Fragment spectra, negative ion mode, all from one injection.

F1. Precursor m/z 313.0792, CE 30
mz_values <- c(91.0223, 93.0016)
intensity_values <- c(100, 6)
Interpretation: Tentative formulas, best first: C11H21O6S2- 0.86; C14H18ClN2O2S- 0.13. Top candidate: [M-H]- of C11H22O6S2. If C11H21O6S2-: main product ions: 93.0016 C2H5O2S-, 91.0223 C3H7OS-. RT = 7.2 min

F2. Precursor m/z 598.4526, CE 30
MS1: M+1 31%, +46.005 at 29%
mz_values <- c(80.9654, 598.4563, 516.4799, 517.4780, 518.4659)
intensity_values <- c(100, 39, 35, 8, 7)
ann <- c("HO3S-", "precursor", "C34H62NO2- (loss of H2O3S)", NA, NA)
Interpretation: Ion formula probably C34H64NO5S-. RT = 7.2 min

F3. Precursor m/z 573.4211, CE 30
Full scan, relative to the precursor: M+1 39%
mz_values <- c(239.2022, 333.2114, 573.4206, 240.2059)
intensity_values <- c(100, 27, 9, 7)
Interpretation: Tentative formulas, best first: C34H58N2O3P- 0.73; C32H61O6S- 0.26. Top candidate: [M-H]- of C34H59N2O3P. RT = 7.2 min

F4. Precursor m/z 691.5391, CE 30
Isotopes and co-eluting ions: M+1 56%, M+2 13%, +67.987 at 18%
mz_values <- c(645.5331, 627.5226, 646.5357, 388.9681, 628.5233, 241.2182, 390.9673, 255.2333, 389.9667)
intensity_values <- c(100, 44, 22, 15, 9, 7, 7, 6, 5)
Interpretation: Reads as inorganic or metal-containing ion. RT = 7.4 min

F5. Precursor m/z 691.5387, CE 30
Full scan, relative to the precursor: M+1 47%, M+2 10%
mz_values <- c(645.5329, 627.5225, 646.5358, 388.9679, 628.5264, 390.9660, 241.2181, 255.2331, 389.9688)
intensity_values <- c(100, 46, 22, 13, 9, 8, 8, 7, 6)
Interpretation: Reads as inorganic or metal-containing ion. RT = 7.2 min

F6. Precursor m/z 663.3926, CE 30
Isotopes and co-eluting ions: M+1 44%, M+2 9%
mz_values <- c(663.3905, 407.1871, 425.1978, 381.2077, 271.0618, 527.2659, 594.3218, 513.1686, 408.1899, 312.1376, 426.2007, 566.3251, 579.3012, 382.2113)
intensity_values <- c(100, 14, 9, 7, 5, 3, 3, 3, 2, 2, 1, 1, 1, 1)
ann <- c("precursor", "C25H27O5-", "C25H29O6-", "C24H29O4-", "C15H11O5-", "C30H39O8-", "C35H46O8-•", NA, NA, "C19H20O4-•", NA, NA, NA, NA)
Interpretation: C40H55O8-; most likely C40H56O8 as [M-H]-. No structure assigned. RT = 7.4 min

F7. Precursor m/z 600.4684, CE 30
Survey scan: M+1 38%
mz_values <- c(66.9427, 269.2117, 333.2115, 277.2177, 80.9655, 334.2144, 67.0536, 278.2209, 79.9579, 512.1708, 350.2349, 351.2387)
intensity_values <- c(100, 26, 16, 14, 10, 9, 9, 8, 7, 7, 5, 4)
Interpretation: C34H66NO5S-; most likely C34H67NO5S as [M-H]-. No structure assigned. Some main peaks are unassigned, so the spectrum may be mixed. RT = 7.2 min

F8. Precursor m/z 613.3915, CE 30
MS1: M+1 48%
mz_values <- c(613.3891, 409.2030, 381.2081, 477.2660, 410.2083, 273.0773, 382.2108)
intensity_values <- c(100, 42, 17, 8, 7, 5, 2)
ann <- c("precursor", "C25H29O5-", "C24H29O4-", "C30H37O5-", NA, "C15H13O5-", NA)
Interpretation: Ion formula probably C40H53O5-. RT = 7.3 min

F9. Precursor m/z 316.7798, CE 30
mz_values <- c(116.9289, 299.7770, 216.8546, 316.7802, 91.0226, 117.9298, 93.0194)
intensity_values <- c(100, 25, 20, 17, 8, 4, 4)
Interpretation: Reads as inorganic or metal-containing ion. RT = 7.2 min

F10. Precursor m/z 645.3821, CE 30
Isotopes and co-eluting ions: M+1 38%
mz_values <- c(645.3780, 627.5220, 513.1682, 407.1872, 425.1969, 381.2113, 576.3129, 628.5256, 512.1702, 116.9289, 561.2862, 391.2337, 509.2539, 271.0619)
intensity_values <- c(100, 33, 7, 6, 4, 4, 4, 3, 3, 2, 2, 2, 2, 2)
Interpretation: Ion formula probably C40H53O7-. Another ion of the same compound would help confirm this. RT = 7.3 min

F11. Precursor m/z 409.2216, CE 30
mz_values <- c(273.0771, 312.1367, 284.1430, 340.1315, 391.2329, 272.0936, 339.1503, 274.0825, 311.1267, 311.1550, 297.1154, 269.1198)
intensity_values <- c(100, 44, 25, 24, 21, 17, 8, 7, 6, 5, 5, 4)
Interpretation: No confident match or formula. The spectrum may be mixed. RT = 7.3 min

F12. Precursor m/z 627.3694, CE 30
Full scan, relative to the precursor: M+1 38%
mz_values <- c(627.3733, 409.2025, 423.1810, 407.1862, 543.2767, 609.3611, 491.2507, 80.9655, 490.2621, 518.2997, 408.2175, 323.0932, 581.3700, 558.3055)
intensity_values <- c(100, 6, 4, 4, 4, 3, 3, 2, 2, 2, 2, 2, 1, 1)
ann <- c("precursor", "C25H29O5-", "C25H27O6-", "C25H27O5-", "C34H39O6- (loss of C6H12)", "C40H49O5- (loss of H2O)", NA, NA, NA, NA, NA, "C19H15O5-", NA, NA)
Interpretation: C40H51O6-; most likely C40H52O6 as [M-H]-. No structure assigned. RT = 7.3 min

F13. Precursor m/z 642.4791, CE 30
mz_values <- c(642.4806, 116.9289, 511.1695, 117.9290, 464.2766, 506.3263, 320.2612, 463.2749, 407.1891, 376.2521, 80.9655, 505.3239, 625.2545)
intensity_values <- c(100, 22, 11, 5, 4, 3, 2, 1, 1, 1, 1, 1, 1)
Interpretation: Ion formula probably C36H68NO6S-. The spectrum may be mixed. RT = 7.3 min

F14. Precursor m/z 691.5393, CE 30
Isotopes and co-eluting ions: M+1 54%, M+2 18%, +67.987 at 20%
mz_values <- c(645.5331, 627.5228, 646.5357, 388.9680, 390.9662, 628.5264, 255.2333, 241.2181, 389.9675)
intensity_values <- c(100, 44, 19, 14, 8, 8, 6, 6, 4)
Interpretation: Reads as inorganic or metal-containing ion. RT = 7.3 min

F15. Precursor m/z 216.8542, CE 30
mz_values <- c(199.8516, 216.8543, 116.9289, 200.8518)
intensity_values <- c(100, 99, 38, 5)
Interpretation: Reads as inorganic or metal-containing ion. RT = 7.3 min

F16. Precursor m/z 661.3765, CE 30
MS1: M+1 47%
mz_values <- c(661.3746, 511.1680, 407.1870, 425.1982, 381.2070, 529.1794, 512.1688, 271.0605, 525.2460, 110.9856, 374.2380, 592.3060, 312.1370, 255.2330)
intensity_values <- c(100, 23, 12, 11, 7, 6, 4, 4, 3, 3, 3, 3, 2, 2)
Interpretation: Ion formula probably C40H53O8-. RT = 7.2 min

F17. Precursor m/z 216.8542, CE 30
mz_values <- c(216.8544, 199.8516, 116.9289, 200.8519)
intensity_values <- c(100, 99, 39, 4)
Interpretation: Reads as inorganic or metal-containing ion. RT = 7.2 min

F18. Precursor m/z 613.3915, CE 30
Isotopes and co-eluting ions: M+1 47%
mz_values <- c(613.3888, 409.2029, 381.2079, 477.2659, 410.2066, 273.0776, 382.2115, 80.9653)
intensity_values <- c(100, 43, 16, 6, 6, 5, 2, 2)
ann <- c("precursor", "C25H29O5-", "C24H29O4-", "C30H37O5-", NA, "C15H13O5-", NA, NA)
Interpretation: Ion formula probably C40H53O5-. RT = 7.2 min

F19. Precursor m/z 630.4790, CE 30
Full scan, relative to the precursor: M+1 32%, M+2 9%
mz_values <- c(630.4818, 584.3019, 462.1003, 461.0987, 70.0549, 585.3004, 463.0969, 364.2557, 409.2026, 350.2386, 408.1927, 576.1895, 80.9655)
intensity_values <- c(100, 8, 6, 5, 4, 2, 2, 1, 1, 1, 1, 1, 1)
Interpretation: Ion formula probably C35H68NO6S-. RT = 7.2 min

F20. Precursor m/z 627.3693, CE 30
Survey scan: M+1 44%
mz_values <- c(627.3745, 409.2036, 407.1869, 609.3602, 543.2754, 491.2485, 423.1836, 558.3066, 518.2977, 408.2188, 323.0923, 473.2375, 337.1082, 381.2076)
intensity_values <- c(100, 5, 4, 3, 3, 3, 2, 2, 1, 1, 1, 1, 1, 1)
ann <- c("precursor", "C25H29O5-", "C25H27O5-", "C40H49O5- (loss of H2O)", "C34H39O6- (loss of C6H12)", NA, "C25H27O6-", NA, NA, NA, "C19H15O5-", NA, "C20H17O5-", "C24H29O4-")
Interpretation: C40H51O6-; most likely C40H52O6 as [M-H]-. No structure assigned. RT = 7.3 min

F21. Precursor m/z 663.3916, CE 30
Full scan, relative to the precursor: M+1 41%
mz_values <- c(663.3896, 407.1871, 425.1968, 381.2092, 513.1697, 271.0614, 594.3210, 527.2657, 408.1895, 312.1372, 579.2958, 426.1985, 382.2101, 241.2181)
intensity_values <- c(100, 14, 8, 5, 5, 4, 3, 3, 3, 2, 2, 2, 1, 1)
ann <- c("precursor", "C25H27O5-", "C25H29O6-", "C24H29O4-", NA, "C15H11O5-", "C35H46O8-•", "C30H39O8-", NA, "C19H20O4-•", NA, NA, NA, "C15H29O2-")
Interpretation: C40H55O8-; most likely C40H56O8 as [M-H]-. No structure assigned. RT = 7.2 min

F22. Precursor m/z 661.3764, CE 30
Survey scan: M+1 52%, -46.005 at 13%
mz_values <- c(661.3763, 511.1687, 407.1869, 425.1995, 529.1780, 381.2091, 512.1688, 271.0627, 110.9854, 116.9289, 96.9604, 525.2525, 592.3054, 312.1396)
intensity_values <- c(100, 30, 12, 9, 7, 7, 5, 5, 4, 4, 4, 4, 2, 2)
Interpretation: Ion formula probably C40H53O8-. RT = 7.3 min

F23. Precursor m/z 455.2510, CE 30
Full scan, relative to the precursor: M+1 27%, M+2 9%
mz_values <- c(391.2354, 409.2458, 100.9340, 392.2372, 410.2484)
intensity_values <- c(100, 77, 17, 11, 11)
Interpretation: Precursor loses CH2O2 to 409.2458, CH2O2 + H2O to 391.2354. Tentative formulas, best first: C20H39O11- 0.92. If C20H39O11-: fragment formulas: 409.2458 C19H37O9-, 391.2354 C19H35O8-. RT = 7.2 min

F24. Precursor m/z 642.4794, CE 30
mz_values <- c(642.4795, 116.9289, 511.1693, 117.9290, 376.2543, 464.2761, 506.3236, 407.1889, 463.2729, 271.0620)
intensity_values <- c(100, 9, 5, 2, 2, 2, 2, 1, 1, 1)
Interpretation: Ion formula probably C36H68NO6S-. The spectrum may be mixed. RT = 7.2 min

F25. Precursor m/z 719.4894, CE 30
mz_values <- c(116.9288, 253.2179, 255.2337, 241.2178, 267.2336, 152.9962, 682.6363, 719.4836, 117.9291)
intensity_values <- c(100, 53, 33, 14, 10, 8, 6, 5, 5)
ann <- c(NA, "C16H29O2-", "C16H31O2-", "C15H29O2-", "C17H31O2-", "C3H6O5P-", NA, "precursor", NA)
Interpretation: Composition C38H72O10P-; not identified further. The spectrum may be mixed. RT = 7.4 min

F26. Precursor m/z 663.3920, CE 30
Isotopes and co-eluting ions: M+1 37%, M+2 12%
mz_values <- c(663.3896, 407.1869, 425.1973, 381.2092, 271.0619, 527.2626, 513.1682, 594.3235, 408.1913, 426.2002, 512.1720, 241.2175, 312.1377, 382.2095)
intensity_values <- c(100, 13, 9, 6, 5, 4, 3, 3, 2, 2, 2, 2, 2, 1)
ann <- c("precursor", "C25H27O5-", "C25H29O6-", "C24H29O4-", "C15H11O5-", NA, NA, "C35H46O8-•", NA, NA, NA, "C15H29O2-", "C19H20O4-•", NA)
Interpretation: C40H55O8-; most likely C40H56O8 as [M-H]-. No structure assigned. RT = 7.3 min

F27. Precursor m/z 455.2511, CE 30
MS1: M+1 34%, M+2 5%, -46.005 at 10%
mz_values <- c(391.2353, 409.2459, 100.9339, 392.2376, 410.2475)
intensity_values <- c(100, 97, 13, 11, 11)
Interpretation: Precursor loses CH2O2 to 409.2459, CH2O2 + H2O to 391.2353. Tentative formulas, best first: C20H39O11- 0.85. If C20H39O11-: main product ions: 409.2459 C19H37O9-, 391.2353 C19H35O8-. RT = 7.3 min

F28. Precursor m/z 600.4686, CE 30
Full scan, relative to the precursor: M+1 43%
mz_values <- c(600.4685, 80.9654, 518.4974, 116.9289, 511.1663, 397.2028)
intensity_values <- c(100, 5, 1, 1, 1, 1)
ann <- c("precursor", "HO3S-", "C34H64NO2- (loss of H2O3S)", NA, NA, NA)
Interpretation: Composition C34H66NO5S-; not identified further. A better scan would help confirm this. RT = 7.3 min

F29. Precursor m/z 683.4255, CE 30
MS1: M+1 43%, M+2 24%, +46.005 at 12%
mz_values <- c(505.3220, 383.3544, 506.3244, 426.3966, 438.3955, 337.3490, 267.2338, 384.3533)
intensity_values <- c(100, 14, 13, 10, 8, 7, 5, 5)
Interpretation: Tentative formulas, best first: C34H59N4O10- 0.21. RT = 7.2 min

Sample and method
Acquired on: Thermo Orbitrap Exploris 120
Treatment: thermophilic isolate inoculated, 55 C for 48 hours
Material: sterilized milk culture
Group: thermophile
Method: negative ion mode
Strain: isolate CR2
Sample: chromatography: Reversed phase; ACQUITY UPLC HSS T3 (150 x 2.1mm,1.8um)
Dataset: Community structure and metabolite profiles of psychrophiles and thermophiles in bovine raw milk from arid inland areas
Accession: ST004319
